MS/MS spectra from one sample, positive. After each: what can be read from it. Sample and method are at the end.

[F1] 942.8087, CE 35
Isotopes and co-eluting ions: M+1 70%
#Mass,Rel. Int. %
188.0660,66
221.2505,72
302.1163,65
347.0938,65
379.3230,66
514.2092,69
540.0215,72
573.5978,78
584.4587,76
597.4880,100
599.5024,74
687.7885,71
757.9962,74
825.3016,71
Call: Tentative composition C59H108NO7+. A better scan would help confirm this. tR 10.0 min.

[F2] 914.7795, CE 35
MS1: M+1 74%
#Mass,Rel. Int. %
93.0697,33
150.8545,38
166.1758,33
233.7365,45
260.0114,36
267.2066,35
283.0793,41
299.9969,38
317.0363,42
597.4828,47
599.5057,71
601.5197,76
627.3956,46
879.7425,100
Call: Ion formula C57H104NO7+; adduct and structure open. A better scan would help confirm this. tR 10.0 min.

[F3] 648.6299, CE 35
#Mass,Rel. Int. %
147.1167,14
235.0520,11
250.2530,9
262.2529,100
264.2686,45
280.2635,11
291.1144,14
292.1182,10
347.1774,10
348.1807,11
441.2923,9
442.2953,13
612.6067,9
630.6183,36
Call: Tentatively the lipid Cer 42:2;O2 (C42H81NO3, [M+H]+). The spectrum may be mixed. tR 10.0 min.
Annotated peaks: 147.1167 C11H15+; 250.2530 C17H32N+; 262.2529 C18H32N+; 264.2686 C18H34N+; 280.2635 C18H34NO+; 612.6067 C42H78NO+ loss of 2 H2O; 630.6183 C42H80NO2+ loss of H2O

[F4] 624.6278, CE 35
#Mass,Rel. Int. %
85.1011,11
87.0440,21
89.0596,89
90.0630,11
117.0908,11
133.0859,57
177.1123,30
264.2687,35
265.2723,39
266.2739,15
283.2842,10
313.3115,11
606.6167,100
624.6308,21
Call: C40H82NO3+; most likely C40H81NO3 as [M+H]+. No structure assigned. Likely class: Sphingolipids. A better scan would help confirm this. The spectrum may be mixed. tR 10.0 min.
Annotated peaks: 85.1011 C6H13+; 87.0440 C4H7O2+; 117.0908 C6H13O2+; 264.2687 C18H34N+; 606.6167 C40H80NO2+ loss of H2O; 624.6308 C40H82NO3+ (precursor)

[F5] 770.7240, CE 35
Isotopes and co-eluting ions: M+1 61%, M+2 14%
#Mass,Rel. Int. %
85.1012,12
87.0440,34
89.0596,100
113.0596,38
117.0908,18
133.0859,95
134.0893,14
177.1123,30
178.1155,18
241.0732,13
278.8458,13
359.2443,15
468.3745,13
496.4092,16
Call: Low-mass fragments fit 117.0908 C6H13O2+, 113.0596 C6H9O2+, 89.0596 C4H9O2+, 87.0440 C4H7O2+, 85.1012 C6H13+. No formula scored well. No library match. tR 10.0 min.

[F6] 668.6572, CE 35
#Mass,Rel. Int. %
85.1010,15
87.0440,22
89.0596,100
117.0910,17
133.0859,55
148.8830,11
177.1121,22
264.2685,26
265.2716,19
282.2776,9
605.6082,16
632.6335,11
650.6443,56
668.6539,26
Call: Tentatively the lipid Cer 42:0;O3 (C42H85NO4, [M+H]+). tR 10.1 min.
Annotated peaks: 85.1010 C6H13+; 87.0440 C4H7O2+; 117.0910 C6H13O2+; 264.2685 C18H34N+; 632.6335 C42H82NO2+ loss of 2 H2O; 650.6443 C42H84NO3+ loss of H2O; 668.6539 C42H86NO4+ (precursor)

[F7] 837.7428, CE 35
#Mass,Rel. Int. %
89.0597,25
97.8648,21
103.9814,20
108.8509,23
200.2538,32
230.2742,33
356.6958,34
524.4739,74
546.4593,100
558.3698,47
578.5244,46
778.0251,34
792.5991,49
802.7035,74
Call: Losses from the precursor: H2O + NH3 to 802.7035. Low-mass fragments fit 89.0597 C4H9O2+. No formula scored well. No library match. tR 10.1 min.

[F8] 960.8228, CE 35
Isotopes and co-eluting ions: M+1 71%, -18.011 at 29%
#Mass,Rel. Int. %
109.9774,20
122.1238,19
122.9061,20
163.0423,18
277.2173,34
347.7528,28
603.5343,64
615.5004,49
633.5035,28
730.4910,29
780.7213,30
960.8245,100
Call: Tentative composition C59H110NO8+. A better scan would help confirm this. tR 10.1 min.

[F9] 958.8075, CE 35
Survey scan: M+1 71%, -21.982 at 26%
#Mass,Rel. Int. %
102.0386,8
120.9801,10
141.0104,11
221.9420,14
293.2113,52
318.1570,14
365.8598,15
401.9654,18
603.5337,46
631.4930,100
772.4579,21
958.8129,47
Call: C59H108NO8+; most likely C59H104O8 as [M+NH4]+. No structure assigned. A better scan would help confirm this. tR 10.1 min.
Annotated peaks: 293.2113 C18H29O3+; 603.5337 C39H71O4+; 631.4930 C39H67O6+; 958.8129 C59H108NO8+ (precursor)

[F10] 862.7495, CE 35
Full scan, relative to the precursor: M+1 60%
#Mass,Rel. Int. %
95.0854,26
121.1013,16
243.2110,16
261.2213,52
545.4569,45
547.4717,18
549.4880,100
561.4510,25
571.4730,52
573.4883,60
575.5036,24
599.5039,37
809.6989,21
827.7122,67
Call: C53H100NO7+; most likely C53H96O7 as [M+NH4]+. No structure assigned. Likely class: Glycerolipids. tR 10.1 min.
Annotated peaks: 95.0854 C7H11+; 121.1013 C9H13+; 243.2110 C18H27+; 261.2213 C18H29O+; 545.4569 C35H61O4+; 547.4717 C35H63O4+; 549.4880 C35H65O4+; 561.4510 C35H61O5+; 573.4883 C37H65O4+; 575.5036 C37H67O4+; 809.6989 C53H93O5+ loss of 2 H2O + NH3; 827.7122 C53H95O6+ loss of H2O + NH3

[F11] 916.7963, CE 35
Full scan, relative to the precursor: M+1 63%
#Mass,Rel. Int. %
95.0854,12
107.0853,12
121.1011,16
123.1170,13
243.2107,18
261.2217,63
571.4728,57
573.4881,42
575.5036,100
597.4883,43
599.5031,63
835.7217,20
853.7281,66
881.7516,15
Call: C57H106NO7+; most likely C57H102O7 as [M+NH4]+. No structure assigned. Likely class: Glycerolipids. tR 10.1 min.
Annotated peaks: 95.0854 C7H11+; 107.0853 C8H11+; 121.1011 C9H13+; 123.1170 C9H15+; 243.2107 C18H27+; 261.2217 C18H29O+; 571.4728 C37H63O4+; 573.4881 C37H65O4+; 575.5036 C37H67O4+; 599.5031 C39H67O4+; 853.7281 C55H97O6+ loss of C2H9NO

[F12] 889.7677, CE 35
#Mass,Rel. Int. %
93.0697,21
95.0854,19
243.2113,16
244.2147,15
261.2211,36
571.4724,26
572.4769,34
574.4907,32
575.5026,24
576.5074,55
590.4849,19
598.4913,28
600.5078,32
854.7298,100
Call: Ion formula C55H102NO7+; adduct and structure open. The selected precursor is its M+1 isotope peak. tR 10.1 min.

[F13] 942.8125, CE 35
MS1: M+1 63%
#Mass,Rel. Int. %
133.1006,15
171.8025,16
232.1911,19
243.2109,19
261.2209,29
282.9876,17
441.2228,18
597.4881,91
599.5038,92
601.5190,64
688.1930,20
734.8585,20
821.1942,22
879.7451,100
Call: C59H108NO7+; most likely C59H104O7 as [M+NH4]+. No structure assigned. A better scan would help confirm this. tR 10.1 min.
Annotated peaks: 232.1911 C12H26NO3+; 243.2109 C18H27+; 261.2209 C18H29O+; 597.4881 C39H65O4+; 599.5038 C39H67O4+; 601.5190 C39H69O4+; 879.7451 C57H99O6+ loss of C2H9NO

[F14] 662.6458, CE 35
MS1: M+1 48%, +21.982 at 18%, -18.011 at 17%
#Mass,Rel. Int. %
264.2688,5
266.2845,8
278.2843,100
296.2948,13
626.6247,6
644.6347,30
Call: Tentatively the lipid Cer 43:2;O2 (C43H83NO3, [M+H]+). tR 10.1 min.
Annotated peaks: 264.2688 C18H34N+; 266.2845 C18H36N+; 278.2843 C19H36N+; 296.2948 C19H38NO+; 626.6247 C43H80NO+ loss of 2 H2O; 644.6347 C43H82NO2+ loss of H2O

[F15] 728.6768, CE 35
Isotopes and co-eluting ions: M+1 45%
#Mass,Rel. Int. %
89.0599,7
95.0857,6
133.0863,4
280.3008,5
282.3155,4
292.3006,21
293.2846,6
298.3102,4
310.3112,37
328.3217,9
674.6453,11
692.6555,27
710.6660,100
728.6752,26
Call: Tentatively the lipid Cer 44:0;O5 (C44H89NO6, [M+H]+). tR 10.1 min.
Annotated peaks: 95.0857 C7H11+; 280.3008 C19H38N+; 292.3006 C20H38N+; 293.2846 C20H37O+; 310.3112 C20H40NO+; 328.3217 C20H42NO2+; 674.6453 C44H84NO3+ loss of 3 H2O; 692.6555 C44H86NO4+ loss of 2 H2O; 710.6660 C44H88NO5+ loss of H2O; 728.6752 C44H90NO6+ (precursor)

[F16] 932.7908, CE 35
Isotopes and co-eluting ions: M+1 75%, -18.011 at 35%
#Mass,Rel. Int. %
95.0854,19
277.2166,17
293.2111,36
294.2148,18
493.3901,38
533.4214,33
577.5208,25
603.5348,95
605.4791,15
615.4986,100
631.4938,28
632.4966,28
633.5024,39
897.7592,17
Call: C57H106NO8+; most likely C57H102O8 as [M+NH4]+. No structure assigned. Likely class: Glycerolipids. tR 10.1 min.
Annotated peaks: 95.0854 C7H11+; 277.2166 C18H29O2+; 293.2111 C18H29O3+; 493.3901 C30H53O5+; 533.4214 C33H57O5+; 577.5208 C37H69O4+; 603.5348 C39H71O4+; 605.4791 C37H65O6+; 615.4986 C39H67O5+; 631.4938 C39H67O6+

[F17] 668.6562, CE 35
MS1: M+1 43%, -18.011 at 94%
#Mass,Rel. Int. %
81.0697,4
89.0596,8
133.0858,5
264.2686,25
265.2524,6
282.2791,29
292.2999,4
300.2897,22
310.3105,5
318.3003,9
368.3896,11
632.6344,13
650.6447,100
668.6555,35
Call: Likely the lipid Cer 42:0;O3 (C42H85NO4, [M+H]+). tR 10.1 min.
Annotated peaks: 81.0697 C6H9+; 264.2686 C18H34N+; 265.2524 C18H33O+; 282.2791 C18H36NO+; 300.2897 C18H38NO2+; 310.3105 C20H40NO+; 318.3003 C18H40NO3+; 368.3896 C24H50NO+; 632.6344 C42H82NO2+ loss of 2 H2O; 650.6447 C42H84NO3+ loss of H2O; 668.6555 C42H86NO4+ (precursor)

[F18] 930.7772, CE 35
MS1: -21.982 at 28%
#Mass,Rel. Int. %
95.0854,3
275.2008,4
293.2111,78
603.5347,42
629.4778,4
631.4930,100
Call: C57H104NO8+; most likely C57H100O8 as [M+NH4]+. No structure assigned. Likely class: Glycerolipids. tR 10.1 min.
Annotated peaks: 275.2008 C18H27O2+; 293.2111 C18H29O3+; 603.5347 C39H71O4+; 629.4778 C39H65O6+; 631.4930 C39H67O6+

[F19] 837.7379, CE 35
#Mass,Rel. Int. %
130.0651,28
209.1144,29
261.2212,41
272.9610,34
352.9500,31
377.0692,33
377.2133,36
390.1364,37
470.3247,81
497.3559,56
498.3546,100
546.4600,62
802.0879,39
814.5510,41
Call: Low-mass fragments fit 130.0651 C9H8N+. No formula scored well. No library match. The spectrum may be mixed. tR 10.1 min.

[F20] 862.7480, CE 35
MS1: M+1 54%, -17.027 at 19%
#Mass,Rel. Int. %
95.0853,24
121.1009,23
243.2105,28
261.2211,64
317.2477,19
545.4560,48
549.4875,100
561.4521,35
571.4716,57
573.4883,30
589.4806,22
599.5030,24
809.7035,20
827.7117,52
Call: C53H100NO7+; most likely C53H96O7 as [M+NH4]+. No structure assigned. Likely class: Glycerolipids. tR 10.1 min.
Annotated peaks: 95.0853 C7H11+; 121.1009 C9H13+; 243.2105 C18H27+; 261.2211 C18H29O+; 317.2477 C21H33O2+; 545.4560 C35H61O4+; 549.4875 C35H65O4+; 561.4521 C35H61O5+; 573.4883 C37H65O4+; 589.4806 C37H65O5+; 809.7035 C53H93O5+ loss of 2 H2O + NH3; 827.7117 C53H95O6+ loss of H2O + NH3

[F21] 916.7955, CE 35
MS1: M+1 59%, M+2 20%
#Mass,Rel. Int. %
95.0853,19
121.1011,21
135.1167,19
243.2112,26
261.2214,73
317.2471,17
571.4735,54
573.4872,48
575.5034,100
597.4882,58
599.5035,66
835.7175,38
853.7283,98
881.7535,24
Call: C57H106NO7+; most likely C57H102O7 as [M+NH4]+. No structure assigned. Likely class: Glycerolipids. tR 10.1 min.
Annotated peaks: 95.0853 C7H11+; 121.1011 C9H13+; 135.1167 C10H15+; 243.2112 C18H27+; 261.2214 C18H29O+; 317.2471 C21H33O2+; 571.4735 C37H63O4+; 573.4872 C37H65O4+; 575.5034 C37H67O4+; 599.5035 C39H67O4+; 835.7175 C55H95O5+ loss of C2H11NO2; 853.7283 C55H97O6+ loss of C2H9NO

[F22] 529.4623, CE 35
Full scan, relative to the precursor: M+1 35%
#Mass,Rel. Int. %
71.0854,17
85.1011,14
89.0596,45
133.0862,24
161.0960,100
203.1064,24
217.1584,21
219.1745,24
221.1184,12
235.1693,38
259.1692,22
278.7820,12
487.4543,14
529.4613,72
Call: Tentative composition C35H61O3+. tR 10.1 min.
Structure candidates for C35H62O4 [M+H-H2O]+, most likely first: CCCCCCCCCCCCCCCCCCOC(=O)CC(O)c1cc(C(C)(C)C)c(O)c(C(C)(C)C)c1 (30%); something else (70%)
Annotated peaks: 71.0854 C5H11+; 85.1011 C6H13+; 161.0960 C11H13O+; 203.1064 C13H15O2+; 217.1584 C15H21O+; 219.1745 C15H23O+; 235.1693 C15H23O2+; 259.1692 C17H23O2+; 529.4613 C35H61O3+ (precursor)

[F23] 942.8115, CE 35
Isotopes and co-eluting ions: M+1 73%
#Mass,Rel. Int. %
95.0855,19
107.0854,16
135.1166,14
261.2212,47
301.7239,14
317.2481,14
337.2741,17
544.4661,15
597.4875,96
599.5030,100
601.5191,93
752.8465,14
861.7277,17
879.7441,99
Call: C59H108NO7+; most likely C59H104O7 as [M+NH4]+. No structure assigned. tR 10.1 min.
Annotated peaks: 95.0855 C7H11+; 107.0854 C8H11+; 135.1166 C10H15+; 261.2212 C18H29O+; 317.2481 C21H33O2+; 337.2741 C21H37O3+; 597.4875 C39H65O4+; 599.5030 C39H67O4+; 601.5191 C39H69O4+; 879.7441 C57H99O6+ loss of C2H9NO

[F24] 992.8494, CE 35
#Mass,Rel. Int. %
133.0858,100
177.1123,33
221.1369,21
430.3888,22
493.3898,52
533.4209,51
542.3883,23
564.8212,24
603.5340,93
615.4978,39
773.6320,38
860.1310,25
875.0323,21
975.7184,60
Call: No formula scored well. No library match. The spectrum may be mixed. tR 10.2 min.

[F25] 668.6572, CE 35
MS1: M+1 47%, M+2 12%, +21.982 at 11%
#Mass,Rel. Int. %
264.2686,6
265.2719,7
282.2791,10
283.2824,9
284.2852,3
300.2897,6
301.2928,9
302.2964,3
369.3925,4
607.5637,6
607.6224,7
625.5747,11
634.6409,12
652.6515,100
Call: Tentative composition C42H86NO4+. Some main peaks are unassigned, so the spectrum may be mixed. tR 10.2 min.

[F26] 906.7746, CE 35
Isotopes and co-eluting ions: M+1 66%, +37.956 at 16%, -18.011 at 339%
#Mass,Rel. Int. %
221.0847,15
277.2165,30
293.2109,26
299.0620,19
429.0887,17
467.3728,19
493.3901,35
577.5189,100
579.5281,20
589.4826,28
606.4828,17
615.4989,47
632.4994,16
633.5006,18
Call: Tentative composition C55H104NO8+. tR 10.2 min.
Annotated peaks: 277.2165 C18H29O2+; 293.2109 C18H29O3+; 467.3728 C28H51O5+; 493.3901 C30H53O5+; 577.5189 C37H69O4+; 589.4826 C37H65O5+; 632.4994 C39H68O6+•

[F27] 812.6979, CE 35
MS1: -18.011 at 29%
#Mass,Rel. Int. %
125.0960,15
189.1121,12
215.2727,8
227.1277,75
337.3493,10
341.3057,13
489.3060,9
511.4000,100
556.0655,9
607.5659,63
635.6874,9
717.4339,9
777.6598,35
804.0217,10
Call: Tentative composition C48H94NO8+. tR 10.2 min.
Annotated peaks: 125.0960 C8H13O+; 189.1121 C9H17O4+; 227.1277 C12H19O4+; 341.3057 C21H41O3+; 511.4000 C30H55O6+; 607.5659 C39H75O4+; 777.6598 C48H89O7+ loss of H2O + NH3

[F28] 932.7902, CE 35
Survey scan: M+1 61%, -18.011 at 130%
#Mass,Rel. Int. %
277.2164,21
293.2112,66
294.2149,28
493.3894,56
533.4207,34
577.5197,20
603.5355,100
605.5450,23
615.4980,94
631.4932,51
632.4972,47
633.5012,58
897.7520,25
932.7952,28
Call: C57H106NO8+; most likely C57H102O8 as [M+NH4]+. No structure assigned. Likely class: Glycerolipids. tR 10.2 min.
Annotated peaks: 277.2164 C18H29O2+; 293.2112 C18H29O3+; 493.3894 C30H53O5+; 533.4207 C33H57O5+; 577.5197 C37H69O4+; 603.5355 C39H71O4+; 615.4980 C39H67O5+; 631.4932 C39H67O6+; 897.7520 C57H101O7+ loss of H2O + NH3; 932.7952 C57H106NO8+ (precursor)

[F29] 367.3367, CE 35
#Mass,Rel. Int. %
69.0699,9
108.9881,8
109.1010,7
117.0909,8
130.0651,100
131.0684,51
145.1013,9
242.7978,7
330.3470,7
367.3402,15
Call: Tentative composition C27H43+. A better scan would help confirm this. Some main peaks are unassigned, so the spectrum may be mixed. The spectrum may be mixed. tR 10.2 min.

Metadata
Sample origin: Homo sapiens
Instrument: Obitrap ID-X Tribrid
Study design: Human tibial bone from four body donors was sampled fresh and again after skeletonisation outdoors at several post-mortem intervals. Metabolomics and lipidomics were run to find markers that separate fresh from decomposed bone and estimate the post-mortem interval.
Clinical group: deceased body donor
Method: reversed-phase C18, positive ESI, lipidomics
Decomposition stage: Skeletonised
Time: 834 days post-mortem
Material: tibial bone
Title: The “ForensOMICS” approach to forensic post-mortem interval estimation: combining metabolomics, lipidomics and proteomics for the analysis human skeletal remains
